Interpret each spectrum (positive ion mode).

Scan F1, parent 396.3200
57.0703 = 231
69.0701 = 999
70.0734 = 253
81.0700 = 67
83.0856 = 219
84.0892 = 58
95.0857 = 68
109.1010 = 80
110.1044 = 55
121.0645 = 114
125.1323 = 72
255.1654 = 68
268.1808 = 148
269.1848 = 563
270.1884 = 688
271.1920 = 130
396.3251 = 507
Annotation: By mass alone: 125.1323 C9H17+, 109.1010 C8H13+, 83.0856 C6H11+, 69.0701 C5H9+, 57.0703 C4H9+. Elutes at 6.5 min.

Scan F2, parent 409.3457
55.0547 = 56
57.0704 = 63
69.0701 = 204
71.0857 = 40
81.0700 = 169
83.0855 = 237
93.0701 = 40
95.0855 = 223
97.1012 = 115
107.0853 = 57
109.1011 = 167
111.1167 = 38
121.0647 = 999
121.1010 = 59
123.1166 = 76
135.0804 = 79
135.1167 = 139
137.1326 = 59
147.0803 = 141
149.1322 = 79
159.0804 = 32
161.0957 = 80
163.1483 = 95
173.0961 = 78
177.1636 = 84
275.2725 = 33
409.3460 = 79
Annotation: Tentatively CCC(C=CC(C)C1CCC2C3CCC4=CC(=O)C=CC4(C)C3CCC12C)C(C)C (C29H44O, [M+H]+). Class: Steroids and steroid derivatives. Elutes at 6.5 min.
Candidates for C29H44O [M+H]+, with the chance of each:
CCC(C=CC(C)C1CCC2C3CCC4=CC(=O)C=CC4(C)C3CCC12C)C(C)C (0.55)
CCC(C=CC(C)C1CCC2C3CC(=O)C4=CC=CCC4(C)C3CCC12C)C(C)C (0.06)
CCC(C=CC(C)C1CCC2C3CCC4=CC=CC(=O)C4(C)C3CCC12C)C(C)C (0.05)
not listed (0.34)

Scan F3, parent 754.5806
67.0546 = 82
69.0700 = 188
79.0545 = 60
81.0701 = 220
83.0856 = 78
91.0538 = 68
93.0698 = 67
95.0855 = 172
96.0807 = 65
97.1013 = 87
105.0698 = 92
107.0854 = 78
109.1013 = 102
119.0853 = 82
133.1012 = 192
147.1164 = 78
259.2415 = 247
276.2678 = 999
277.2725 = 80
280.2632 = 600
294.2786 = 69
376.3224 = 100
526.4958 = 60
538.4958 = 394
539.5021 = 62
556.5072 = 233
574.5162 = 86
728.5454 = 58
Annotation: Probably HexCer 35:0;O3, C41H81NO9, as [M+Na]+. Another ion of the same compound would help confirm this. Elutes at 6.6 min.

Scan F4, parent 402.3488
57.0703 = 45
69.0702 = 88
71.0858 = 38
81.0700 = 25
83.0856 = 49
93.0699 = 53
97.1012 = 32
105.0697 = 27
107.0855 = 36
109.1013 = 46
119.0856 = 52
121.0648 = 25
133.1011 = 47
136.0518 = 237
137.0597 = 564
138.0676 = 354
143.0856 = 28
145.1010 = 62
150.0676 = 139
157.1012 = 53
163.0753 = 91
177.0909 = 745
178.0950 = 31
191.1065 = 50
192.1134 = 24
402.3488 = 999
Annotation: By mass alone: 157.1012 C12H13+, 145.1010 C11H13+, 119.0856 C9H11+, 93.0699 C7H9+, 69.0702 C5H9+. Ranked ion formulas (unconfirmed): C23H49NO2P+ (score 0.13, explains 97%). Elutes at 6.6 min.

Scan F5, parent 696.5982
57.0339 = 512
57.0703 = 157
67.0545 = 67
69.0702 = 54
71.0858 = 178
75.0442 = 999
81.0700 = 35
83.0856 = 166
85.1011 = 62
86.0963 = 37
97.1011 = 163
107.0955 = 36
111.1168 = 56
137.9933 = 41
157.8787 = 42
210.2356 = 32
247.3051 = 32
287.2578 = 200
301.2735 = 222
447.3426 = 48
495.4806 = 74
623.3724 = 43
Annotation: By mass alone: 97.1011 C7H13+, 83.0856 C6H11+, 75.0442 C3H7O2+, 71.0858 C5H11+, 57.0339 C3H5O+. Elutes at 6.6 min.

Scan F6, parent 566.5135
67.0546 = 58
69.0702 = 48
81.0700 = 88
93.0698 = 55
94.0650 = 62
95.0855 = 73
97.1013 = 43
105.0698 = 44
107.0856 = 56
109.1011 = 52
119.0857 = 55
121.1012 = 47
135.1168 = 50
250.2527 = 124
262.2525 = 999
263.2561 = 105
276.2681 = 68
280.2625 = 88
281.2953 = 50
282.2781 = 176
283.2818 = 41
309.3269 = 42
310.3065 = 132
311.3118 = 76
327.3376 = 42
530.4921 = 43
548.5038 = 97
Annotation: Likely formula C35H67NO4 ([M+H]+, ion C35H68NO4+). Class: Fatty Acyls. Elutes at 6.6 min.

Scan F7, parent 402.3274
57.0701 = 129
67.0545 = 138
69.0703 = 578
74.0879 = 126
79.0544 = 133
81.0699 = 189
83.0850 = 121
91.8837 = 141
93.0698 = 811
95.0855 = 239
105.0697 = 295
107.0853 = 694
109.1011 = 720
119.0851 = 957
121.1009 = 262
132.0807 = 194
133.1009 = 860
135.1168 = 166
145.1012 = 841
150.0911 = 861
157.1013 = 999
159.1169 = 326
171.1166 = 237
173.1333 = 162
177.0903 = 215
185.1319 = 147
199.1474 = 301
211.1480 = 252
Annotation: By mass alone: 157.1013 C12H13+, 145.1012 C11H13+, 133.1009 C10H13+, 119.0851 C9H11+, 93.0698 C7H9+. Elutes at 6.6 min.

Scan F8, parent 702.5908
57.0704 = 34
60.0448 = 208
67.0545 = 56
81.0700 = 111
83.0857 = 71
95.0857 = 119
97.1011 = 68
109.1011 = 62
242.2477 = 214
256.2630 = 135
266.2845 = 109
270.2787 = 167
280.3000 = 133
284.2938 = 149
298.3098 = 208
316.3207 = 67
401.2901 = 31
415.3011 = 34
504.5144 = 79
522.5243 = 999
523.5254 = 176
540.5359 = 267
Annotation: Tentatively the lipid HexCer 34:0;O2 (C40H79NO8, [M+H]+). Elutes at 6.6 min.

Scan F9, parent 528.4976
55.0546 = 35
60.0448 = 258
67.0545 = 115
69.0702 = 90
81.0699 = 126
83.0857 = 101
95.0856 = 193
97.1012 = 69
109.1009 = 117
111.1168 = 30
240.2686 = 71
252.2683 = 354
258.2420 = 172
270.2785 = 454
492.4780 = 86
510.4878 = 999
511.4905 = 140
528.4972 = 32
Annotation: Precursor loses H2O to 510.4878. Likely formula C32H65NO4 ([M+H]+, ion C32H66NO4+). Class: Sphingolipids. Elutes at 6.6 min.

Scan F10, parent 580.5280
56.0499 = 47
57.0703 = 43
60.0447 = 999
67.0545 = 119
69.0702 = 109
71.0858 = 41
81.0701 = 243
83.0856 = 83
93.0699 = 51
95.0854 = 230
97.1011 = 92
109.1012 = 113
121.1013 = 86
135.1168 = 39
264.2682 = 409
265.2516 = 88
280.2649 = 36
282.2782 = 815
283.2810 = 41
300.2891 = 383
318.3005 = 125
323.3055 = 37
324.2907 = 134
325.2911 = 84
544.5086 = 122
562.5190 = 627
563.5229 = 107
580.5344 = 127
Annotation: Precursor loses H2O to 562.5190, 2 H2O to 544.5086. Tentatively the lipid Cer 36:2;O3 (C36H69NO4, [M+H]+). Elutes at 6.6 min.

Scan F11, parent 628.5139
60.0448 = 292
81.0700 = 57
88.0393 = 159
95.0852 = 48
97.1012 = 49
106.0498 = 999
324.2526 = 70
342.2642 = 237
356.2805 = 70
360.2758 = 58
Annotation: Best ion formula, uncertain: C36H70NO7+. Elutes at 6.6 min.

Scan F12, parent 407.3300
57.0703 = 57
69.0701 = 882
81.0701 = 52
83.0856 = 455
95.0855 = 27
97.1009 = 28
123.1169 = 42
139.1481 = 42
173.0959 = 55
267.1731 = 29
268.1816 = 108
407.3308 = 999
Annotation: Best ion formula, uncertain: C29H43O+. Elutes at 6.7 min.
Candidates, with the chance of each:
CC(=CC(C)C1CCC2=C3C=CC4=CC(=O)CCC4(C)C3CCC21C)C(C)C(C)C as [M+H]+ (0.40)
stigmasta-4,6,8(14),22-tetraen-3-one, CCC(C=CC(C)C1CCC2=C3C=CC4=CC(=O)CCC4(C)C3CCC21C)C(C)C as [M+H]+ (0.05)
COC1C=C2C(=CCC3(C)C2CCC3C(C)C=CC(C)C(C)C)C2(C)CCC(O)CC12O as [M+H-2H2O]+ (0.04)
not listed (0.51)

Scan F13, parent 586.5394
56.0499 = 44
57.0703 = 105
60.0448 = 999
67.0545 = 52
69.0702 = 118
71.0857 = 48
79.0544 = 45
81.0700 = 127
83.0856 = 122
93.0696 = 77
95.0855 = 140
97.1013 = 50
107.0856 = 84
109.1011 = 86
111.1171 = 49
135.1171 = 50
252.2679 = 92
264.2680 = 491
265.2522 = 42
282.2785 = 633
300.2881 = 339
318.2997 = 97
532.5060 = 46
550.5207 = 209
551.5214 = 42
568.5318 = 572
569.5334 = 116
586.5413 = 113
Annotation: Precursor loses H2O to 568.5318, 2 H2O to 550.5207. Probably Cer 35:0;O4, C35H71NO5, as [M+H]+. Elutes at 6.7 min.

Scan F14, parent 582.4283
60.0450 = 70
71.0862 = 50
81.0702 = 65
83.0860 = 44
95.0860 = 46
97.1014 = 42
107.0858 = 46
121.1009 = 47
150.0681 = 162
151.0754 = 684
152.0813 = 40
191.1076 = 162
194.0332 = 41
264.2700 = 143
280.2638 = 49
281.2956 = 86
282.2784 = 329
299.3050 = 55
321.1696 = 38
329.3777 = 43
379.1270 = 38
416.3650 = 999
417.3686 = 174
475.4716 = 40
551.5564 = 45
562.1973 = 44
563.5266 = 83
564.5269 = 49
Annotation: By mass alone: 81.0702 C6H9+, 60.0450 C2H6NO+. Elutes at 6.7 min.

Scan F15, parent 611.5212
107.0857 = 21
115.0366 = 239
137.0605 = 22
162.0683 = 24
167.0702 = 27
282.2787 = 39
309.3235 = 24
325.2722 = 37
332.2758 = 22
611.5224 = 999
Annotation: By mass alone: 137.0605 C8H9O2+, 107.0857 C8H11+. Elutes at 6.7 min.

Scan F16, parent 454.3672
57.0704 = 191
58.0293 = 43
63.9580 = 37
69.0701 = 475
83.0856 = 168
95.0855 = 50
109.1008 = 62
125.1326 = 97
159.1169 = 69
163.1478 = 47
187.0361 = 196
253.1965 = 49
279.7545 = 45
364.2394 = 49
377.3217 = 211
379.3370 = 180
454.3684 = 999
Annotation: Precursor loses C2H5NO2 to 379.3370. Best ion formula, uncertain: C30H48NO2+. Elutes at 6.7 min.

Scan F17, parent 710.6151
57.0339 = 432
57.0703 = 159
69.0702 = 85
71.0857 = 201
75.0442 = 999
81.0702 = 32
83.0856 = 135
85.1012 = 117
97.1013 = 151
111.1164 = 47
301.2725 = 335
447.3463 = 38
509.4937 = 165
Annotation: By mass alone: 97.1013 C7H13+, 75.0442 C3H7O2+, 71.0857 C5H11+, 57.0703 C4H9+, 57.0339 C3H5O+. Elutes at 6.7 min.

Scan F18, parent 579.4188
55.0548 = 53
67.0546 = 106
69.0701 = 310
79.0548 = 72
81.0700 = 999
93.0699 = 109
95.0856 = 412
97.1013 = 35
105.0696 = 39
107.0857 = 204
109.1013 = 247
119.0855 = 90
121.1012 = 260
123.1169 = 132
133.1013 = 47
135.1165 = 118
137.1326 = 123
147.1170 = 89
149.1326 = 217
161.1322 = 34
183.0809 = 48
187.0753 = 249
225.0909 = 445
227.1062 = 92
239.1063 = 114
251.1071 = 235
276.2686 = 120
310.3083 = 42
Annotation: Best ion formula, uncertain: C41H55O2+. Elutes at 6.8 min.

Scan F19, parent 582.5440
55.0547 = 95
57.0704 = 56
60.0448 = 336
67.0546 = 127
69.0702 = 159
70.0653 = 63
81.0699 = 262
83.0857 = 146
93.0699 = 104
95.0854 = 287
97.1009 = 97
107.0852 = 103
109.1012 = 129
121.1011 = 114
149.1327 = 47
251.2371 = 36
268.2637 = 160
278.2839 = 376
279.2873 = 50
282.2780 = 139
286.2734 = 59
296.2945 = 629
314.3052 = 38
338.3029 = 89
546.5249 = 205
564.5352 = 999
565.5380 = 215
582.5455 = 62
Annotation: Precursor loses H2O to 564.5352, 2 H2O to 546.5249. Likely formula C36H71NO4 ([M+H]+, ion C36H72NO4+). Elutes at 6.8 min.

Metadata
Source given for the study: environmental samples
Mass spectrometer: Q Exactive
Preparation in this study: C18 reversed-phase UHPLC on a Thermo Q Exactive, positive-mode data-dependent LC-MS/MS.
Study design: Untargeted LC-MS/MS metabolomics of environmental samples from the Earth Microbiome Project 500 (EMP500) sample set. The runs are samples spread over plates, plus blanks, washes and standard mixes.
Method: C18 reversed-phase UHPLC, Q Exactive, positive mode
Study: EMP 500 Metabolomics
Keywords: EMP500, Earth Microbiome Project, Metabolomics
